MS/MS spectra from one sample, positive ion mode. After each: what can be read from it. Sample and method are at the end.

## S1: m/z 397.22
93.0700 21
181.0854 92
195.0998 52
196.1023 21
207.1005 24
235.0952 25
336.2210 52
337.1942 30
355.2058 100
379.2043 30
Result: Low-mass fragments fit 93.0700 C7H9+. Retention 273 s.

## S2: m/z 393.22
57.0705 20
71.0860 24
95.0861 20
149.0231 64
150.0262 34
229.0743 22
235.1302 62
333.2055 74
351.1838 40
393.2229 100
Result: Low-mass fragments fit 95.0861 C7H11+, 71.0860 C5H11+, 57.0705 C4H9+. Retention 272 s.

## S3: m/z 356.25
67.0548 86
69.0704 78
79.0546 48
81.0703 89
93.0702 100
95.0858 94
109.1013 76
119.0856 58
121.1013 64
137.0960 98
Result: Low-mass fragments fit 119.0856 C9H11+, 109.1013 C8H13+, 95.0858 C7H11+, 93.0702 C7H9+, 81.0703 C6H9+, 79.0546 C6H7+, 69.0704 C5H9+, 67.0548 C5H7+. Retention 272 s.

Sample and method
Species: Euphorbiaceae
Acquired on: Q-Exactive Plus
Preparation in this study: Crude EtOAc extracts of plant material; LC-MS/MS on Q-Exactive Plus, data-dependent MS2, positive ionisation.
Method: Q-Exactive Plus, ddMS2, positive mode
Setting: New Caledonia
Extract: ethyl acetate
Material: plant crude extract
Study: New Caledonian Euphorbiaceae part2
Accession: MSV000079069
